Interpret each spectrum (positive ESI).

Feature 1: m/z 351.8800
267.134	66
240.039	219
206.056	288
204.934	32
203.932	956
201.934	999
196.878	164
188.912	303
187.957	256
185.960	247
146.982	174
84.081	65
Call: Likely inorganic or metal-containing ion. Confidence 0.80. Eluted at 16 s.

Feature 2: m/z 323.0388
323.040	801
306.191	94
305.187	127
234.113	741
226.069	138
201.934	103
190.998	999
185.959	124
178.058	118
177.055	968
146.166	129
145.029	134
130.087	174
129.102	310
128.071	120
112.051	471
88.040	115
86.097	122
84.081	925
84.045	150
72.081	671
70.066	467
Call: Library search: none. Candidate ion formulas, none certain: C8H12N4O8P+, score 0.17. Precursor loses C5H8O4 to 190.998. Fragments with one fitting formula: 112.051 C4H6N3O+, 88.040 C3H6NO2+, 86.097 C5H12N+, 84.081 C5H10N+, 84.045 C4H6NO+, 72.081 C4H10N+, 70.066 C4H8N+. Commonly read as 84.081 (lysine or pipecolate immonium), 70.066 (proline immonium), though other structures fit. Eluted at 19 s.

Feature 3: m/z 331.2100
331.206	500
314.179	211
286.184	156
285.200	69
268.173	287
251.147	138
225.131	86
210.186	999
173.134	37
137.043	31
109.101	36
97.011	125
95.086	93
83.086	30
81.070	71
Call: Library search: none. Formula: undetermined. Fragments with one fitting formula: 95.086 C7H11+, 81.070 C6H9+. Eluted at 221 s.

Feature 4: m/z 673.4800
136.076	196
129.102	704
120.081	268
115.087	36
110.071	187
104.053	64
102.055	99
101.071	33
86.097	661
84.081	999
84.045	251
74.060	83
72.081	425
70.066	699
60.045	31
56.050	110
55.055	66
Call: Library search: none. Candidate ion formulas, none certain: C39H65N2O7+, score 0.29. Fragments with one fitting formula: 136.076 C8H10NO+, 129.102 C6H13N2O+, 120.081 C8H10N+, 110.071 C5H8N3+, 102.055 C4H8NO2+, 86.097 C5H12N+, 84.081 C5H10N+, 84.045 C4H6NO+, 74.060 C3H8NO+, 72.081 C4H10N+, 70.066 C4H8N+, 56.050 C3H6N+, 55.055 C4H7+. Commonly read as 136.076 (tyrosine immonium), 120.081 (phenylalanine immonium), 110.071 (histidine immonium), though other structures fit. Eluted at 230 s.

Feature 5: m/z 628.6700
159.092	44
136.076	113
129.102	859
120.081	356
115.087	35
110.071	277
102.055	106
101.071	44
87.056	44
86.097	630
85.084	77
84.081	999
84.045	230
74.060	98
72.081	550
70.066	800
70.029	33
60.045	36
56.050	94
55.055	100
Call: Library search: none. Formula: undetermined. Fragments with one fitting formula: 136.076 C8H10NO+, 129.102 C6H13N2O+, 120.081 C8H10N+, 110.071 C5H8N3+, 102.055 C4H8NO2+, 86.097 C5H12N+, 84.081 C5H10N+, 84.045 C4H6NO+, 74.060 C3H8NO+, 72.081 C4H10N+, 70.066 C4H8N+, 56.050 C3H6N+, 55.055 C4H7+. Commonly read as 120.081 (phenylalanine immonium), 110.071 (histidine immonium), 86.097 (leucine or isoleucine immonium), though other structures fit. Eluted at 231 s.

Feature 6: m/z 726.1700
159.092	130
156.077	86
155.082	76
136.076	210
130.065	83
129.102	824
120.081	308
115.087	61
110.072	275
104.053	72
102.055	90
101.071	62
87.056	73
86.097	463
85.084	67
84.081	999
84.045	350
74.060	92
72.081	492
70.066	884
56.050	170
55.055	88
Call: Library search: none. Candidate ion formulas, none certain: C22H36N3O24+, score 0.09. Fragments with one fitting formula: 159.092 C10H11N2+, 155.082 C7H11N2O2+, 136.076 C8H10NO+, 130.065 C9H8N+, 129.102 C6H13N2O+, 120.081 C8H10N+, 115.087 C5H11N2O+, 110.072 C5H8N3+, 102.055 C4H8NO2+, 101.071 C4H9N2O+, 87.056 C3H7N2O+, 86.097 C5H12N+, 84.081 C5H10N+, 84.045 C4H6NO+, 74.060 C3H8NO+, 72.081 C4H10N+, 70.066 C4H8N+, 56.050 C3H6N+, 55.055 C4H7+. Commonly read as 136.076 (tyrosine immonium), 120.081 (phenylalanine immonium), 110.072 (histidine immonium), though other structures fit. Eluted at 234 s.

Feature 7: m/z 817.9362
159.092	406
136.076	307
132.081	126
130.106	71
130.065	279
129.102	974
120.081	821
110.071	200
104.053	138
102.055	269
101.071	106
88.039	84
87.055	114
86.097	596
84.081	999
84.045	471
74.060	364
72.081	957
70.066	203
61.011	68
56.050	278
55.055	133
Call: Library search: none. Formula: undetermined. Fragments with one fitting formula: 159.092 C10H11N2+, 136.076 C8H10NO+, 132.081 C9H10N+, 130.065 C9H8N+, 129.102 C6H13N2O+, 120.081 C8H10N+, 110.071 C5H8N3+, 102.055 C4H8NO2+, 101.071 C4H9N2O+, 88.039 C3H6NO2+, 87.055 C3H7N2O+, 86.097 C5H12N+, 84.081 C5H10N+, 84.045 C4H6NO+, 74.060 C3H8NO+, 72.081 C4H10N+, 70.066 C4H8N+, 56.050 C3H6N+, 55.055 C4H7+. Commonly read as 159.092 (tryptophan immonium), 136.076 (tyrosine immonium), 130.065 (indole methylene), though other structures fit. Eluted at 238 s.

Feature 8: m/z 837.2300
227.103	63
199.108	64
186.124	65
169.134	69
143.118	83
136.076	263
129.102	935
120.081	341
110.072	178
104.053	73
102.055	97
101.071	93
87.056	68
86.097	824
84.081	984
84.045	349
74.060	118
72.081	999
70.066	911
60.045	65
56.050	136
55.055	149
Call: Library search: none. Formula: undetermined. Fragments with one fitting formula: 169.134 C9H17N2O+, 143.118 C7H15N2O+, 136.076 C8H10NO+, 129.102 C6H13N2O+, 120.081 C8H10N+, 110.072 C5H8N3+, 102.055 C4H8NO2+, 101.071 C4H9N2O+, 87.056 C3H7N2O+, 86.097 C5H12N+, 84.081 C5H10N+, 84.045 C4H6NO+, 74.060 C3H8NO+, 72.081 C4H10N+, 70.066 C4H8N+, 60.045 C2H6NO+, 56.050 C3H6N+, 55.055 C4H7+. Commonly read as 136.076 (tyrosine immonium), 120.081 (phenylalanine immonium), 110.072 (histidine immonium), though other structures fit. Eluted at 242 s.

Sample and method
Organism or sample type: Mus musculus
Mass spectrometer: Q Exactive
Method: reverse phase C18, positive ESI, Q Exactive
Extract: methanol-water (1:1)
Material: jejunum
Data set: ABX 3D Mouse Plates 1-16
Accession: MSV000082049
